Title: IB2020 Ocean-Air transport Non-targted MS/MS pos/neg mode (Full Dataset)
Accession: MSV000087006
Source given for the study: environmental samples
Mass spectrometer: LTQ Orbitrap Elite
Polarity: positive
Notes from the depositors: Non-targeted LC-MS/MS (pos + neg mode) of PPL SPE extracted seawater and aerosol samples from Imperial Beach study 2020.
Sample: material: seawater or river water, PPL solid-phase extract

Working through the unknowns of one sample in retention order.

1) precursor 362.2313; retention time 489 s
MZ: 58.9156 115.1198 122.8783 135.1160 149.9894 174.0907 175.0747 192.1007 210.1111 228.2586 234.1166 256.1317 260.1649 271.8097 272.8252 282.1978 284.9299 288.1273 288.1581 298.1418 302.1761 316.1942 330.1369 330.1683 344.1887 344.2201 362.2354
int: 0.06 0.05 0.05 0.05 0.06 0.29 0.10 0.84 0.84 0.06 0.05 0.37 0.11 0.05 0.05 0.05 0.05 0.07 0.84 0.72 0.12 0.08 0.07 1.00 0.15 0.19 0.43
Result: Likely formula C21H31NO4 ([M+H]+, ion C21H32NO4+).
Fragment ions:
- 135.1160 C10H15+
- 174.0907 C11H12NO+ loss of C10H20O3
- 175.0747 C11H11O2+ loss of C10H21NO2
- 192.1007 C11H14NO2+ loss of C10H18O2
- 210.1111 C11H16NO3+ loss of C10H16O
- 288.1581 C17H22NO3+ loss of C4H10O
- 344.2201 C21H30NO3+ loss of H2O

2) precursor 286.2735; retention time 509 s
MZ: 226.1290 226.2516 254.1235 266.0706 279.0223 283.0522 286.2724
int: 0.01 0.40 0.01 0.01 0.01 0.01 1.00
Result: Likely formula C17H35NO2 ([M+H]+, ion C17H36NO2+). This scan alone may not settle the call.
Fragment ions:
- 226.2516 C15H32N+ loss of C2H4O2
- 286.2724 C17H36NO2+ precursor

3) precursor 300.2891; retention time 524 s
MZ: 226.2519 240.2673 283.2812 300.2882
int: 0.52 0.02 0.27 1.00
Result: Likely formula C18H37NO2 ([M+H]+, ion C18H38NO2+). Likely class: Carboxylic acids and derivatives.
Fragment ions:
- 226.2519 C15H32N+ loss of C3H6O2
- 300.2882 C18H38NO2+ precursor
Ranked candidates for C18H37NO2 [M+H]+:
- 3-dehydro-sphinganine, CCCCCCCCCCCCCCCC(=O)C(N)CO: 0.14
- none of these: 0.86

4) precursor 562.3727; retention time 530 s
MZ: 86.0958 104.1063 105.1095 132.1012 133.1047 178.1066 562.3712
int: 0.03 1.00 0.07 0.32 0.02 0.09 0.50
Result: [M+H]+ of C32H51NO7; a weak lead is LDGCC 22:6, CCC=CCC=CCC=CCC=CCC=CCC=CCCC(=O)OCC(O)COC(OCC[N+](C)(C)C)C(=O)[O-] or something close to it.
Fragment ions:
- 104.1063 C5H14NO+
- 132.1012 C6H14NO2+
- 178.1066 C7H16NO4+
- 562.3712 C32H52NO7+ precursor
Ranked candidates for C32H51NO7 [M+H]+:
- LDGCC 22:6, CCC=CCC=CCC=CCC=CCC=CCC=CCCC(=O)OCC(O)COC(OCC[N+](C)(C)C)C(=O)[O-]: 0.66
- CCC=CCC=CCC=CCC=CCC=CCC=CCCC(=O)OC(CO)COC(OCC[N+](C)(C)C)C(=O)[O-] (in silico): 0.03
- none of these: 0.31

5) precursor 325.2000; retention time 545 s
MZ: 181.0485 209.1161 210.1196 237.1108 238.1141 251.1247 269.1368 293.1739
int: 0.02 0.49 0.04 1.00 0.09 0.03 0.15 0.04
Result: Likely formula C18H28O5 ([M+H]+, ion C18H29O5+).
Fragment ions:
- 209.1161 C12H17O3+ loss of C6H12O2
- 237.1108 C13H17O4+ loss of C5H12O
- 269.1368 C14H21O5+ loss of C4H8

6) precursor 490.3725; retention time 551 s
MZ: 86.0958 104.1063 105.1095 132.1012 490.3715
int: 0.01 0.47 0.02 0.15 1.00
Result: Likely LDGCC 16:0, CCCCCCCCCCCCCCCC(=O)OCC(O)COC(OCC[N+](C)(C)C)C(=O)[O-] or a close isomer (C26H51NO7, [M+H]+).
Fragment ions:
- 104.1063 C5H14NO+
- 132.1012 C6H14NO2+
- 490.3715 C26H52NO7+ precursor
Ranked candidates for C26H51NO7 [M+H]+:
- LDGCC 16:0, CCCCCCCCCCCCCCCC(=O)OCC(O)COC(OCC[N+](C)(C)C)C(=O)[O-]: 0.84
- none of these: 0.16

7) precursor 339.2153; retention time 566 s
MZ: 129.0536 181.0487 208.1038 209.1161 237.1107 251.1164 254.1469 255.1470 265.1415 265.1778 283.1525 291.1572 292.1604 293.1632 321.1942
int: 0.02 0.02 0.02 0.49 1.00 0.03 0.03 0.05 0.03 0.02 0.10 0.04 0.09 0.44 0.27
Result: Likely formula C19H30O5 ([M+H]+, ion C19H31O5+). This scan alone may not settle the call.
Fragment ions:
- 209.1161 C12H17O3+ loss of C7H14O2
- 237.1107 C13H17O4+ loss of C6H14O
- 283.1525 C15H23O5+ loss of C4H8
Ranked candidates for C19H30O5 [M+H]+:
- COCC1C(=O)OC1CCCCC(C)CC(C)=CC(C)=CC(=O)O: 0.07
- COC(=O)C=C(C)C=C(C)CC(C)CCCCC1OC(=O)C1CO: 0.06
- none of these: 0.87

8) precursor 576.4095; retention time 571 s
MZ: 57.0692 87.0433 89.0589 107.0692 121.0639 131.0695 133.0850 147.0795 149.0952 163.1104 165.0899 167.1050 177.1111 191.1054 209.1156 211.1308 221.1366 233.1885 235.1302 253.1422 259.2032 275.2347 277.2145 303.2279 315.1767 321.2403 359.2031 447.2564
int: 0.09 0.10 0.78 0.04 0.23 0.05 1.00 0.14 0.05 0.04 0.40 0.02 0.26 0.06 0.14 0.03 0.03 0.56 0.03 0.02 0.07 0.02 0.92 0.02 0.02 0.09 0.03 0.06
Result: [M+NH4]+ of C30H54O9; best candidate, uncertain: Anapoe-X-114, CC(C)(C)CC(C)(C)c1ccc(OCCOCCOCCOCCOCCOCCOCCOCCO)cc1.
Fragment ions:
- 57.0692 C4H9+
- 87.0433 C4H7O2+
- 89.0589 C4H9O2+
- 121.0639 C8H9O+
- 131.0695 C6H11O3+
- 133.0850 C6H13O3+
- 147.0795 C10H11O+
- 149.0952 C10H13O+
- 163.1104 C11H15O+
- 165.0899 C10H13O2+
- 177.1111 C8H17O4+
- 191.1054 C12H15O2+
- 209.1156 C12H17O3+
- 233.1885 C16H25O+
- 259.2032 C18H27O+
- 277.2145 C18H29O2+
- 447.2564 C22H39O9+ loss of C8H19N
Ranked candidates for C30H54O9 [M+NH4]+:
- Anapoe-X-114, CC(C)(C)CC(C)(C)c1ccc(OCCOCCOCCOCCOCCOCCOCCOCCO)cc1: 0.53
- CCCCCCCCc1ccc(OCCOCCOCCOCCOCCOCCOCCOCCO)cc1: 0.11
- none of these: 0.36

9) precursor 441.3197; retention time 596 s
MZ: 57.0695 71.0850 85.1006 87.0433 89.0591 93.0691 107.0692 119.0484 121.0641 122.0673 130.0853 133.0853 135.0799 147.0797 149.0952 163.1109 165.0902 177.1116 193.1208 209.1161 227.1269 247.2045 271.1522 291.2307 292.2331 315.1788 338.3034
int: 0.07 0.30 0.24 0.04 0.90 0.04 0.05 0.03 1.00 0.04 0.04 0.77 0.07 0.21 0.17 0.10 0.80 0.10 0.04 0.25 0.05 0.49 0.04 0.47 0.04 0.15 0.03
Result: [M+H]+ of C25H44O6; a weak lead is CCCCCCCCCc1ccc(OCCOCCOCCOCCOCCO)cc1 or something close to it.
Fragment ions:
- 57.0695 C4H9+
- 71.0850 C5H11+
- 85.1006 C6H13+
- 93.0691 C7H9+
- 107.0692 C4H11O3+
- 121.0641 C8H9O+
- 135.0799 C9H11O+
- 147.0797 C10H11O+
- 149.0952 C10H13O+
- 163.1109 C11H15O+
- 165.0902 C10H13O2+
- 209.1161 C12H17O3+
- 227.1269 C12H19O4+
- 247.2045 C17H27O+ loss of C8H18O5
- 291.2307 C19H31O2+ loss of C6H14O4
- 315.1788 C16H27O6+ loss of C9H18
Ranked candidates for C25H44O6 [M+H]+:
- CCCCCCCCCc1ccc(OCCOCCOCCOCCOCCO)cc1: 0.28
- CCCCCCC(C)(C)c1ccc(OCCOCCOCCOCCOCCO)cc1: 0.14
- none of these: 0.58

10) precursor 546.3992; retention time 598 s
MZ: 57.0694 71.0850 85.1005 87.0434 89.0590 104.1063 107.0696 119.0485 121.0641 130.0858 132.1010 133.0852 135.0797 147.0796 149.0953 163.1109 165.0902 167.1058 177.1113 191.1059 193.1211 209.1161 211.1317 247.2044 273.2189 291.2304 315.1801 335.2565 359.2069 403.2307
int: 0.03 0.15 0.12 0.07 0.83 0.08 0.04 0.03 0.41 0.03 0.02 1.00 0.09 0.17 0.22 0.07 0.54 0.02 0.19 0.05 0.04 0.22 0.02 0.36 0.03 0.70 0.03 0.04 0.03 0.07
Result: [M+NH4]+ of C29H52O8; a weak lead is CCCCCCCCCc1ccc(OCCOCCOCCOCCOCCOCCOCCO)cc1 or something close to it. Likely class: Benzene and substituted derivatives.
Fragment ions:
- 71.0850 C5H11+
- 85.1005 C6H13+
- 87.0434 C4H7O2+
- 121.0641 C8H9O+
- 135.0797 C9H11O+
- 147.0796 C10H11O+
- 149.0953 C10H13O+
- 163.1109 C11H15O+
- 165.0902 C10H13O2+
- 191.1059 C12H15O2+
- 193.1211 C12H17O2+
- 209.1161 C12H17O3+
- 247.2044 C17H27O+
- 291.2304 C19H31O2+
- 403.2307 C20H35O8+ loss of C9H21N
Ranked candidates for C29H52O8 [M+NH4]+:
- CCCCCCCCCc1ccc(OCCOCCOCCOCCOCCOCCOCCO)cc1: 0.22
- CCCCCCC(C)(C)c1ccc(OCCOCCOCCOCCOCCOCCOCCO)cc1: 0.18
- none of these: 0.60

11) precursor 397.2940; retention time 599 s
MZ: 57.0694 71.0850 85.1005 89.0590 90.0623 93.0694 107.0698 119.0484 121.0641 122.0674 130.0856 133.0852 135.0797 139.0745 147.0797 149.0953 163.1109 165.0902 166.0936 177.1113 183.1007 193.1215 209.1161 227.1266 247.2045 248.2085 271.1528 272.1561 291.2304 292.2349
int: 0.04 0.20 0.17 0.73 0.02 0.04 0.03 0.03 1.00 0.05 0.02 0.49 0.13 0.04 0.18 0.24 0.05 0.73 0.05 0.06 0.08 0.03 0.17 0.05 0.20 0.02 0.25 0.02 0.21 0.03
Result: [M+H]+ of C23H40O5; a weak lead is nonoxynol 4, CCCCCCCCCc1ccc(OCCOCCOCCOCCO)cc1 or something close to it.
Fragment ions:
- 57.0694 C4H9+
- 71.0850 C5H11+
- 85.1005 C6H13+
- 121.0641 C8H9O+
- 135.0797 C9H11O+
- 147.0797 C10H11O+
- 149.0953 C10H13O+
- 163.1109 C11H15O+
- 165.0902 C10H13O2+
- 183.1007 C10H15O3+
- 209.1161 C12H17O3+ loss of C11H24O2
- 227.1266 C12H19O4+ loss of C11H22O
- 247.2045 C17H27O+ loss of C6H14O4
- 271.1528 C14H23O5+ loss of C9H18
- 291.2304 C19H31O2+ loss of C4H10O3
Ranked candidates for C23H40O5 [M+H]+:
- CCCCCCC(C)(C)c1ccc(OCCOCCOCCOCCO)cc1: 0.17
- nonoxynol 4, CCCCCCCCCc1ccc(OCCOCCOCCOCCO)cc1: 0.15
- none of these: 0.68

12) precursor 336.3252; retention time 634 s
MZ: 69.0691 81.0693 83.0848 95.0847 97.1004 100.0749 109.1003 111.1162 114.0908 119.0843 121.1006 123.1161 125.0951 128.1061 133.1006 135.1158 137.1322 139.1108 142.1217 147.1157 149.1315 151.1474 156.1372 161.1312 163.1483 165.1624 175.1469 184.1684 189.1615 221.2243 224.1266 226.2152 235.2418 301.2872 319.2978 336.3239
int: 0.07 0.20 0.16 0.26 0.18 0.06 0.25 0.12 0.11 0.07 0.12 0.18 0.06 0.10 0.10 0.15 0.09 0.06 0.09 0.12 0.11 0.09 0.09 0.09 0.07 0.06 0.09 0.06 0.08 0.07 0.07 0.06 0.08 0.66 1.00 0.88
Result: Tentatively the lipid FA 22:2 amide (C22H41NO, [M+H]+).
Fragment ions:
- 69.0691 C5H9+
- 81.0693 C6H9+
- 83.0848 C6H11+
- 95.0847 C7H11+
- 97.1004 C7H13+
- 100.0749 C5H10NO+
- 109.1003 C8H13+
- 111.1162 C8H15+
- 114.0908 C6H12NO+
- 119.0843 C9H11+
- 121.1006 C9H13+
- 123.1161 C9H15+
- 125.0951 C8H13O+
- 128.1061 C7H14NO+
- 133.1006 C10H13+
- 135.1158 C10H15+
- 137.1322 C10H17+ loss of C12H25NO
- 139.1108 C9H15O+ loss of C13H27N
- 142.1217 C8H16NO+ loss of C14H26
- 147.1157 C11H15+ loss of C11H27NO
- 149.1315 C11H17+ loss of C11H25NO
- 151.1474 C11H19+ loss of C11H23NO
- 156.1372 C9H18NO+ loss of C13H24
- 161.1312 C12H17+ loss of C10H25NO
- 165.1624 C12H21+ loss of C10H21NO
- 175.1469 C13H19+ loss of C9H23NO
- 184.1684 C11H22NO+ loss of C11H20
- 221.2243 C16H29+ loss of C6H13NO
- 226.2152 C14H28NO+ loss of C8H14
- 301.2872 C22H37+ loss of H2O + NH3
- 319.2978 C22H39O+ loss of NH3
- 336.3239 C22H42NO+ precursor

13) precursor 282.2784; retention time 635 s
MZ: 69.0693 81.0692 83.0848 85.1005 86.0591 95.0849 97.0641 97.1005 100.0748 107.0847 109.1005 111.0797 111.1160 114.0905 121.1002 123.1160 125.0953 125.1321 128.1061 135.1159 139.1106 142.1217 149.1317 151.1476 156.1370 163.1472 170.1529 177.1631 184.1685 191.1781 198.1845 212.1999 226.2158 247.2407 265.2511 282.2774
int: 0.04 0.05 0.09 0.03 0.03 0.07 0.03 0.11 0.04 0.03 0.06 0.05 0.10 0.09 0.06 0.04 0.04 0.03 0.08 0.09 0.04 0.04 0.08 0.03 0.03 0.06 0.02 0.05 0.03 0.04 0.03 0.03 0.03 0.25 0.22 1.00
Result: Tentatively the lipid FA 18:1 amide (C18H35NO, [M+H]+).
Fragment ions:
- 69.0693 C5H9+
- 81.0692 C6H9+
- 83.0848 C6H11+ loss of C12H25NO
- 85.1005 C6H13+ loss of C12H23NO
- 86.0591 C4H8NO+ loss of C14H28
- 95.0849 C7H11+ loss of C11H25NO
- 97.0641 C6H9O+ loss of C12H27N
- 97.1005 C7H13+ loss of C11H23NO
- 100.0748 C5H10NO+ loss of C13H26
- 107.0847 C8H11+ loss of C10H25NO
- 109.1005 C8H13+ loss of C10H23NO
- 111.0797 C7H11O+ loss of C11H25N
- 111.1160 C8H15+ loss of C10H21NO
- 114.0905 C6H12NO+ loss of C12H24
- 121.1002 C9H13+ loss of C9H23NO
- 123.1160 C9H15+ loss of C9H21NO
- 125.0953 C8H13O+ loss of C10H23N
- 125.1321 C9H17+ loss of C9H19NO
- 128.1061 C7H14NO+ loss of C11H22
- 135.1159 C10H15+ loss of C8H21NO
- 139.1106 C9H15O+ loss of C9H21N
- 142.1217 C8H16NO+ loss of C10H20
- 149.1317 C11H17+ loss of C7H19NO
- 151.1476 C11H19+ loss of C7H17NO
- 156.1370 C9H18NO+ loss of C9H18
- 170.1529 C10H20NO+ loss of C8H16
- 184.1685 C11H22NO+ loss of C7H14
- 198.1845 C12H24NO+ loss of C6H12
- 212.1999 C13H26NO+ loss of C5H10
- 226.2158 C14H28NO+ loss of C4H8
- 247.2407 C18H31+ loss of H2O + NH3
- 265.2511 C18H33O+ loss of NH3
- 282.2774 C18H36NO+ precursor

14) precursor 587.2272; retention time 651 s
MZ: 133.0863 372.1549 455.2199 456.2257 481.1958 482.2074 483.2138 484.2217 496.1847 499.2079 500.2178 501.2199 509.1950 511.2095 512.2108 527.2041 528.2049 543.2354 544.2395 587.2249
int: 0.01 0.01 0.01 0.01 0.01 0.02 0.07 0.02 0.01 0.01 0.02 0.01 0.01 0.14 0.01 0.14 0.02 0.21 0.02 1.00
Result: Tentative composition C35H31N4O5+. This scan alone may not settle the call.
Fragment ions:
- 482.2074 C34H28NO2+ loss of CH3N3O3
- 499.2079 C32H27N4O2+ loss of C3H4O3
- 500.2178 C34H30NO3+ loss of CHN3O2
- 511.2095 C33H27N4O2+ loss of C2H4O3
- 527.2041 C33H27N4O3+ loss of C2H4O2
- 543.2354 C34H31N4O3+ loss of CO2
- 587.2249 C35H31N4O5+ precursor
Ranked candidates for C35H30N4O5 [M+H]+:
- C=CC1=C(C)c2cc3[nH]c(c(C=CC(=O)O)c3C)c3c4nc(cc5[nH]c(cc1n2)c(C)c5C=C)C(C)=C4C(=O)C3C(=O)OC: 0.27
- none of these: 0.73

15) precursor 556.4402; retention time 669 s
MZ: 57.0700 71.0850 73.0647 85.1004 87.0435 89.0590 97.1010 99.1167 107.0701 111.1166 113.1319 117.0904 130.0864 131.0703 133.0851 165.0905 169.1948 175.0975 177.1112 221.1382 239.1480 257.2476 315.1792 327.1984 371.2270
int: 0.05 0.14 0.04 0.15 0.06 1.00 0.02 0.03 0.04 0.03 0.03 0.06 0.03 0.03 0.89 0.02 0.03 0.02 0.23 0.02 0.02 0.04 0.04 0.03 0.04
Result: [M+NH4]+ of C28H58O9; a weak lead is Octaethylene glycol monododecyl ether, CCCCCCCCCCCCOCCOCCOCCOCCOCCOCCOCCOCCO or something close to it. Likely class: Organooxygen compounds.
Fragment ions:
- 57.0700 C4H9+
- 71.0850 C5H11+
- 73.0647 C4H9O+
- 85.1004 C6H13+
- 87.0435 C4H7O2+
- 89.0590 C4H9O2+
- 107.0701 C4H11O3+
- 117.0904 C6H13O2+
- 133.0851 C6H13O3+
- 177.1112 C8H17O4+
Ranked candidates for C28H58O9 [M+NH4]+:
- Octaethylene glycol monododecyl ether, CCCCCCCCCCCCOCCOCCOCCOCCOCCOCCOCCOCCO: 0.57
- none of these: 0.43

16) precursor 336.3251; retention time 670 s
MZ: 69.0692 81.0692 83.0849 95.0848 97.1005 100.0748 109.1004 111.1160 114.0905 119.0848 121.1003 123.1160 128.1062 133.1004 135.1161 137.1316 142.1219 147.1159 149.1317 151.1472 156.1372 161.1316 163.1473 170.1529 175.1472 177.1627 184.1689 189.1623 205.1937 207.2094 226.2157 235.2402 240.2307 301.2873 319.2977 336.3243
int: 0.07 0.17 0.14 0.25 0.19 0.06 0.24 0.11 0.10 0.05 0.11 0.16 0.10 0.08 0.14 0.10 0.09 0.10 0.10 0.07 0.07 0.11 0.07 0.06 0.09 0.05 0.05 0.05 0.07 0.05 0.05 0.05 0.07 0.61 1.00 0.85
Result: Tentatively the lipid FA 22:2 amide (C22H41NO, [M+H]+).
Fragment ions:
- 69.0692 C5H9+
- 81.0692 C6H9+
- 83.0849 C6H11+
- 95.0848 C7H11+
- 97.1005 C7H13+
- 100.0748 C5H10NO+
- 109.1004 C8H13+
- 111.1160 C8H15+
- 114.0905 C6H12NO+
- 119.0848 C9H11+
- 121.1003 C9H13+
- 123.1160 C9H15+
- 128.1062 C7H14NO+
- 133.1004 C10H13+
- 135.1161 C10H15+
- 137.1316 C10H17+ loss of C12H25NO
- 142.1219 C8H16NO+ loss of C14H26
- 147.1159 C11H15+ loss of C11H27NO
- 149.1317 C11H17+ loss of C11H25NO
- 151.1472 C11H19+ loss of C11H23NO
- 156.1372 C9H18NO+ loss of C13H24
- 161.1316 C12H17+ loss of C10H25NO
- 163.1473 C12H19+ loss of C10H23NO
- 170.1529 C10H20NO+ loss of C12H22
- 175.1472 C13H19+ loss of C9H23NO
- 177.1627 C13H21+ loss of C9H21NO
- 184.1689 C11H22NO+ loss of C11H20
- 205.1937 C15H25+ loss of C7H17NO
- 207.2094 C15H27+ loss of C7H15NO
- 226.2157 C14H28NO+ loss of C8H14
- 235.2402 C17H31+ loss of C5H11NO
- 240.2307 C15H30NO+ loss of C7H12
- 301.2873 C22H37+ loss of H2O + NH3
- 319.2977 C22H39O+ loss of NH3
- 336.3243 C22H42NO+ precursor
